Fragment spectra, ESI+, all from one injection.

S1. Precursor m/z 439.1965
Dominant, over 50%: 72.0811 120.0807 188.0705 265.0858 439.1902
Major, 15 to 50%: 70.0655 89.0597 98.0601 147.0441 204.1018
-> Candidate ion formulas, none certain: C23H27N4O5+ 0.68. The first would be C23H26N4O5 as [M+H]+. If C23H27N4O5+: main product ions: 265.0858 C17H13O3+, 204.1018 C12H14NO2+, 188.0705 C11H10NO2+, 147.0441 C9H7O2+, 120.0807 C8H10N+, 98.0601 C5H8NO+, 72.0811 C4H10N+, 70.0655 C4H8N+. Retention 2.7 min.

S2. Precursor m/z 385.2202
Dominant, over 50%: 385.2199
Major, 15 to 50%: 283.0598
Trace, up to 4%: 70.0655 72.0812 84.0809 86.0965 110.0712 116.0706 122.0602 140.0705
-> Low-mass fragments fit 86.0965 C5H12N+, 84.0809 C5H10N+, 70.0655 C4H8N+. Retention 2.6 min.

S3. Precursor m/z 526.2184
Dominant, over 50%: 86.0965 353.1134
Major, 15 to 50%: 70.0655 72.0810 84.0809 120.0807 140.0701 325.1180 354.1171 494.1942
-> Best ion formula, uncertain: C27H32N3O8+. Retention 2.5 min.
Fragment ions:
- 70.0655 C4H8N+
- 72.0810 C4H10N+
- 84.0809 C5H10N+
- 86.0965 C5H12N+
- 120.0807 C8H10N+
- 140.0701 C7H10NO2+
- 325.1180 C18H17N2O4+
- 353.1134 C19H17N2O5+ loss of C8H15NO3
- 494.1942 C26H28N3O7+ loss of CH4O

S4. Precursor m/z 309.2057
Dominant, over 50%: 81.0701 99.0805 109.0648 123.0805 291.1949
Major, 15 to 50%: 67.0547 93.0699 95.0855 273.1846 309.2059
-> Precursor loses H2O to 291.1949, 2 H2O to 273.1846. Low-mass fragments fit 109.0648 C7H9O+, 99.0805 C6H11O+, 95.0855 C7H11+, 93.0699 C7H9+, 81.0701 C6H9+, 67.0547 C5H7+. Retention 2.5 min.

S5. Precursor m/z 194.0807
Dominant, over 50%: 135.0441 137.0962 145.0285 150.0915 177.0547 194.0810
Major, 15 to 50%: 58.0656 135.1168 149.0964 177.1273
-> Best ion formula, uncertain: C10H12NO3+. Retention 2.7 min.
Fragment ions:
- 58.0656 C3H8N+ loss of C7H4O3
- 135.0441 C8H7O2+ loss of C2H5NO
- 145.0285 C9H5O2+ loss of CH7NO
- 150.0915 C9H12NO+ loss of CO2
- 177.0547 C10H9O3+ loss of NH3
- 194.0810 C10H12NO3+ precursor

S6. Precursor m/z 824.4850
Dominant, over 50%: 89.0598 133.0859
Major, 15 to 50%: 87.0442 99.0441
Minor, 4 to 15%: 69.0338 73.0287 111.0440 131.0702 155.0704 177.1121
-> Best ion formula, uncertain: C36H74NO19+. Retention 2.8 min.
Fragment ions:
- 69.0338 C4H5O+
- 73.0287 C3H5O2+
- 87.0442 C4H7O2+
- 89.0598 C4H9O2+
- 99.0441 C5H7O2+
- 111.0440 C6H7O2+
- 131.0702 C6H11O3+
- 133.0859 C6H13O3+
- 155.0704 C8H11O3+
- 177.1121 C8H17O4+
Ranked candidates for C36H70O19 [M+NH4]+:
- OCCOCCOCCOCCOCCOCCOCCOCCOC1COC2C(OCCOCCOCCOCCOCCOCCOCCO)COC12 (in silico) (9%)
- OCCOCCOCCOCCOCCOCCOCCOCCOCCOC1COC2C(OCCOCCOCCOCCOCCOCCO)COC12 (in silico) (3%)
- other (88%)

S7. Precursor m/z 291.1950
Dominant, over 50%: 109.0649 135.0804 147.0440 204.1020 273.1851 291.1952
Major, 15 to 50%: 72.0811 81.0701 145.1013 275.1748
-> Precursor loses H2O to 273.1851. Low-mass fragments fit 145.1013 C11H13+, 109.0649 C7H9O+, 81.0701 C6H9+, 72.0811 C4H10N+. Retention 2.6 min.

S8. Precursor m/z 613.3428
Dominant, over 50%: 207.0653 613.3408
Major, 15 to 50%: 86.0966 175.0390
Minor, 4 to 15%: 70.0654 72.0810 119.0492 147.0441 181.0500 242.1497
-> Low-mass fragments fit 86.0966 C5H12N+, 72.0810 C4H10N+, 70.0654 C4H8N+. Retention 2.5 min.

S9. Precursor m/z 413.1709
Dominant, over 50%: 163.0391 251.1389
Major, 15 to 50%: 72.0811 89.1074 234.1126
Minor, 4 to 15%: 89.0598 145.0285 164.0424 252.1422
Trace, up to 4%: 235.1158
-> [M+H]+ of C22H24N2O6; best candidate, uncertain: Dicaffeoylputrescine, O=C(C=Cc1ccc(O)c(O)c1)NCCCCNC(=O)C=Cc1ccc(O)c(O)c1. Class: Cinnamic acids and derivatives. Retention 2.7 min.
Fragment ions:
- 72.0811 C4H10N+
- 89.1074 C4H13N2+
- 145.0285 C9H5O2+
- 163.0391 C9H7O3+
- 234.1126 C13H16NO3+ loss of C9H9NO3
- 251.1389 C13H19N2O3+ loss of C9H6O3
Ranked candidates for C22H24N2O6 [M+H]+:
- Dicaffeoylputrescine, O=C(C=Cc1ccc(O)c(O)c1)NCCCCNC(=O)C=Cc1ccc(O)c(O)c1 (65%)
- other (35%)

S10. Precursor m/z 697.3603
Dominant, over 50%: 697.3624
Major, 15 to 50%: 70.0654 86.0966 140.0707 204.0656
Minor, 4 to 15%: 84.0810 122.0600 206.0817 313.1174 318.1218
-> Low-mass fragments fit 140.0707 C7H10NO2+, 86.0966 C5H12N+, 84.0810 C5H10N+, 70.0654 C4H8N+. Retention 2.6 min.

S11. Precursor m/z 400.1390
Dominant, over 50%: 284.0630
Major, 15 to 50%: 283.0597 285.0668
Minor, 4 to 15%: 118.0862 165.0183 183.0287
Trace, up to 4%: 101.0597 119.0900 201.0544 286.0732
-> Best ion formula, uncertain: C21H22NO7+. This scan alone may not settle the call. Some main peaks are unassigned, so the spectrum may be mixed. Retention 2.7 min.

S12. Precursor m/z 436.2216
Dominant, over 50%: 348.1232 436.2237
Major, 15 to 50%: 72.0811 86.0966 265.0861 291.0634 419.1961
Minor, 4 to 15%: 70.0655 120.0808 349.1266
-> Likely formula C25H29N3O4 ([M+H]+, ion C25H30N3O4+). Retention 2.5 min.
Fragment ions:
- 70.0655 C4H8N+
- 72.0811 C4H10N+
- 86.0966 C5H12N+
- 120.0808 C8H10N+
- 265.0861 C17H13O3+ loss of C8H17N3O
- 291.0634 C16H9N3O3+•
- 348.1232 C21H18NO4+ loss of C4H12N2
- 419.1961 C25H27N2O4+ loss of NH3
- 436.2237 C25H30N3O4+ precursor
Ranked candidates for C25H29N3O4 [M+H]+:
- Cadabicine, O=C1C=Cc2ccc(O)c(c2)Oc2ccc(cc2)C=CC(=O)NCCCNCCCCN1 (22%)
- O=C1C=Cc2ccc(cc2)Oc2cc(ccc2O)C=CC(=O)NCCCNCCCCN1 (in silico) (6%)
- other (72%)

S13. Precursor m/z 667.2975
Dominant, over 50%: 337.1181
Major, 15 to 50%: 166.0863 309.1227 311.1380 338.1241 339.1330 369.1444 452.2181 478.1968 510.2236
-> Best ion formula, uncertain: C34H43N4O10+. Retention 2.7 min.
Fragment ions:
- 166.0863 C9H12NO2+
- 309.1227 C18H17N2O3+
- 311.1380 C18H19N2O3+
- 337.1181 C19H17N2O4+
- 339.1330 C19H19N2O4+
- 369.1444 C20H21N2O5+
- 452.2181 C25H30N3O5+
- 478.1968 C26H28N3O6+ loss of C8H15NO4
- 510.2236 C27H32N3O7+ loss of C7H11NO3

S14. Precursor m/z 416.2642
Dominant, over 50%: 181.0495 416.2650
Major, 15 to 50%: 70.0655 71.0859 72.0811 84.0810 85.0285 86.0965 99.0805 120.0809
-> Tentatively the lipid CAR 14:2;O3 (C21H37NO7, [M+H]+). This scan alone may not settle the call. Retention 2.6 min.
Fragment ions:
- 70.0655 C4H8N+
- 71.0859 C5H11+
- 72.0811 C4H10N+
- 84.0810 C5H10N+
- 85.0285 C4H5O2+
- 86.0965 C5H12N+
- 99.0805 C6H11O+
- 120.0809 C8H10N+
- 181.0495 C9H9O4+
- 416.2650 C21H38NO7+ precursor

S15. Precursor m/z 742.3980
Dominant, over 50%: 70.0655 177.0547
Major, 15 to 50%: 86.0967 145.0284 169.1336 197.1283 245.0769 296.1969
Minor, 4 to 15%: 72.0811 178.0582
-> Likely formula C33H55N7O12 ([M+H]+, ion C33H56N7O12+). This scan alone may not settle the call. Retention 2.6 min.
Fragment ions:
- 70.0655 C4H8N+
- 72.0811 C4H10N+
- 86.0967 C5H12N+
- 145.0284 C9H5O2+
- 169.1336 C9H17N2O+
- 177.0547 C10H9O3+
- 197.1283 C10H17N2O2+
- 296.1969 C15H26N3O3+

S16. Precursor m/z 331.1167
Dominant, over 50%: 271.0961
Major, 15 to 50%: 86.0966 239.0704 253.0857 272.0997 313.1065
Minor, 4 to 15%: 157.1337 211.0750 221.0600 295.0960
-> Precursor loses H2O to 313.1065, 2 H2O to 295.0960, C2H4O2 to 271.0961. Low-mass fragments fit 157.1337 C8H17N2O+, 86.0966 C5H12N+. Retention 2.7 min.

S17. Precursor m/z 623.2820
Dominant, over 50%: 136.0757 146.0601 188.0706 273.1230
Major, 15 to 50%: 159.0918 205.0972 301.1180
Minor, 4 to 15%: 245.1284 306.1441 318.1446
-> Best ion formula, uncertain: C31H39N6O8+. Retention 2.6 min.
Fragment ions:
- 136.0757 C8H10NO+
- 146.0601 C9H8NO+
- 159.0918 C10H11N2+
- 188.0706 C11H10NO2+
- 205.0972 C11H13N2O2+
- 245.1284 C14H17N2O2+
- 273.1230 C15H17N2O3+
- 306.1441 C15H20N3O4+
- 318.1446 C16H20N3O4+

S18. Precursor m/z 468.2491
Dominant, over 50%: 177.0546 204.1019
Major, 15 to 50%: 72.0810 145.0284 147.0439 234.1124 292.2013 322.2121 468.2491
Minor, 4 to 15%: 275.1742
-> Tentatively COc1cc(C=CC(=O)NCCCCN(CCCN)C(=O)C=Cc2ccc(O)cc2)ccc1O or a related isomer (C26H33N3O5, [M+H]+). Class: Cinnamic acids and derivatives. Retention 2.5 min.
Fragment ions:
- 72.0810 C4H10N+
- 145.0284 C9H5O2+
- 147.0439 C9H7O2+
- 177.0546 C10H9O3+
- 204.1019 C12H14NO2+
- 234.1124 C13H16NO3+
- 275.1742 C16H23N2O2+ loss of C10H11NO3
- 292.2013 C16H26N3O2+ loss of C10H8O3
- 322.2121 C17H28N3O3+ loss of C9H6O2
- 468.2491 C26H34N3O5+ precursor
Ranked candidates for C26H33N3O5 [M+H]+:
- COc1cc(C=CC(=O)NCCCCN(CCCN)C(=O)C=Cc2ccc(O)cc2)ccc1O (12%)
- COc1cc(C=CC(=O)NCCCCNCCCNC(=O)C=Cc2ccc(O)cc2)ccc1O (11%)
- COc1cc(C=CC(=O)N(CCCCN)CCCNC(=O)C=Cc2ccc(O)cc2)ccc1O (10%)
- COc1cc(C=CC(=O)NCCCNCCCCNC(=O)C=Cc2ccc(O)cc2)ccc1O (5%)
- other (62%)

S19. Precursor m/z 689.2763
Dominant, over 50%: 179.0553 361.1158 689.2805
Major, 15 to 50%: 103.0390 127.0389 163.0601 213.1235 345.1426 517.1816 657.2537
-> Candidate ion formulas, none certain: C30H45N2O16+ 0.11. Low-mass fragments fit 103.0390 C4H7O3+. Retention 2.7 min.

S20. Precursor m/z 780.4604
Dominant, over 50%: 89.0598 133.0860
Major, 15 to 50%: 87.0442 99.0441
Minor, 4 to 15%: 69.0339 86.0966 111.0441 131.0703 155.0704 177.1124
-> Low-mass fragments fit 155.0704 C8H11O3+, 131.0703 C6H11O3+, 89.0598 C4H9O2+, 87.0442 C4H7O2+, 86.0966 C5H12N+, 69.0339 C4H5O+. Retention 2.7 min.

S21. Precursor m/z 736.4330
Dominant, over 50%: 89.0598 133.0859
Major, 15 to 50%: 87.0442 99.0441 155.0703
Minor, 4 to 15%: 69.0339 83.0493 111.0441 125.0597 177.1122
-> Likely formula C32H62O17 ([M+NH4]+, ion C32H66NO17+). Retention 2.6 min.
Fragment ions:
- 69.0339 C4H5O+
- 83.0493 C5H7O+
- 87.0442 C4H7O2+
- 89.0598 C4H9O2+
- 99.0441 C5H7O2+
- 111.0441 C6H7O2+
- 125.0597 C7H9O2+
- 133.0859 C6H13O3+
- 155.0703 C8H11O3+
- 177.1122 C8H17O4+
Ranked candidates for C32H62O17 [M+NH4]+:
- OCCOCCOCCOCCOCCOCCOCCOC1COC2C(OCCOCCOCCOCCOCCOCCO)COC12 (in silico) (12%)
- other (88%)

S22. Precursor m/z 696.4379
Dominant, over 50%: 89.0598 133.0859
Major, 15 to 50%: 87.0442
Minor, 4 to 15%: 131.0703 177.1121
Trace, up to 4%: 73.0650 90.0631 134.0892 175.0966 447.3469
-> [M+NH4]+ of C30H62O16, probably HO-PEG15-OH, OCCOCCOCCOCCOCCOCCOCCOCCOCCOCCOCCOCCOCCOCCOCCO. Class: Organooxygen compounds. Retention 2.7 min.
Fragment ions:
- 87.0442 C4H7O2+
- 89.0598 C4H9O2+ from *CCOCCO
- 131.0703 C6H11O3+
- 133.0859 C6H13O3+ from *CCOCCOCCO
- 177.1121 C8H17O4+ from *CCOCCOCCOCCO
Ranked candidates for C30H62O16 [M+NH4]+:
- HO-PEG15-OH, OCCOCCOCCOCCOCCOCCOCCOCCOCCOCCOCCOCCOCCOCCOCCO (89%)
- other (11%)

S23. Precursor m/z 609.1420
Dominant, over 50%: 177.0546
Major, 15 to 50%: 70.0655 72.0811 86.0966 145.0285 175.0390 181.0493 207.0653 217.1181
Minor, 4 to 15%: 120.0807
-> Candidate ion formulas, none certain: C22H29N2O18+ 0.13. Low-mass fragments fit 120.0807 C8H10N+, 86.0966 C5H12N+, 72.0811 C4H10N+, 70.0655 C4H8N+. Retention 2.7 min.

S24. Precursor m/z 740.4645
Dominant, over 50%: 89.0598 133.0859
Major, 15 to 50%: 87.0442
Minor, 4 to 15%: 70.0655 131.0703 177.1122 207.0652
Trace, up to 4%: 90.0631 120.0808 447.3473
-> [M+NH4]+ of C32H66O17, probably HO-PEG16-OH, OCCOCCOCCOCCOCCOCCOCCOCCOCCOCCOCCOCCOCCOCCOCCOCCO. Class: Organooxygen compounds. Retention 2.7 min.
Fragment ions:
- 87.0442 C4H7O2+
- 89.0598 C4H9O2+ from *CCOCCO
- 131.0703 C6H11O3+
- 133.0859 C6H13O3+ from *CCOCCOCCO
- 177.1122 C8H17O4+ from *CCOCCOCCOCCO
- 207.0652 C11H11O4+
Ranked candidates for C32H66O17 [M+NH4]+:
- HO-PEG16-OH, OCCOCCOCCOCCOCCOCCOCCOCCOCCOCCOCCOCCOCCOCCOCCOCCO (83%)
- other (17%)

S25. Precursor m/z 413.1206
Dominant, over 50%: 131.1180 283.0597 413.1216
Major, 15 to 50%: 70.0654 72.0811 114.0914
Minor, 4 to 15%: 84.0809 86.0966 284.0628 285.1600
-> Candidate ion formulas, none certain: C18H17N6O6+ 0.09. Low-mass fragments fit 131.1180 C6H15N2O+, 114.0914 C6H12NO+, 86.0966 C5H12N+, 84.0809 C5H10N+, 72.0811 C4H10N+, 70.0654 C4H8N+. Retention 2.5 min.

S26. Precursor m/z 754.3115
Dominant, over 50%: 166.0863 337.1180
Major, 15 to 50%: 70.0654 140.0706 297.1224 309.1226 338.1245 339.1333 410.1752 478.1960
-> Low-mass fragments fit 70.0654 C4H8N+. Retention 2.7 min.

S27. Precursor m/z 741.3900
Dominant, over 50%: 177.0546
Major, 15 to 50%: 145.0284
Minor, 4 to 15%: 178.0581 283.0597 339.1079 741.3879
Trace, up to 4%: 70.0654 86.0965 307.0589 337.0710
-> Best ion formula, uncertain: C36H53N8O9+. This scan alone may not settle the call. Retention 2.6 min.
Fragment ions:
- 145.0284 C9H5O2+
- 177.0546 C10H9O3+
- 283.0597 C16H11O5+
- 741.3879 C36H53N8O9+ precursor

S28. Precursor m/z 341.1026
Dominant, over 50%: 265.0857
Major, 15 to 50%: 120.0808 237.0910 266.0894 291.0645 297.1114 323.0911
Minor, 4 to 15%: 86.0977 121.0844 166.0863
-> Precursor loses H2O to 323.0911. Low-mass fragments fit 120.0808 C8H10N+. Retention 2.6 min.

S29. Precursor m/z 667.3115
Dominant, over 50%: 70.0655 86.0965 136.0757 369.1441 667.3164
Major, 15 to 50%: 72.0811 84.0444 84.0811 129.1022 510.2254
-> Low-mass fragments fit 86.0965 C5H12N+, 84.0811 C5H10N+, 84.0444 C4H6NO+, 72.0811 C4H10N+, 70.0655 C4H8N+. Retention 2.6 min.

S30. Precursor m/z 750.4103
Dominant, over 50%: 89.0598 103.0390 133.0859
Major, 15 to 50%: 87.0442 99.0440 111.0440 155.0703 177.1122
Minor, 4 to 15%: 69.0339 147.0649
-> Likely formula C32H60O18 ([M+NH4]+, ion C32H64NO18+). Retention 2.7 min.
Fragment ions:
- 69.0339 C4H5O+
- 87.0442 C4H7O2+
- 89.0598 C4H9O2+
- 99.0440 C5H7O2+
- 103.0390 C4H7O3+
- 111.0440 C6H7O2+
- 133.0859 C6H13O3+
- 147.0649 C6H11O4+
- 155.0703 C8H11O3+
- 177.1122 C8H17O4+

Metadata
Sample origin: Mus musculus
Instrument: Q Exactive
Preparation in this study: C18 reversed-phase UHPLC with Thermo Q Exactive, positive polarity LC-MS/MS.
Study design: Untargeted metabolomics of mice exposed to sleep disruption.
Treatment: sleep disruption (group not specified)
Method: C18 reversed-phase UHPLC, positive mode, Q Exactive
Strain: C57BL/6N
Study: ONR MouseStudy
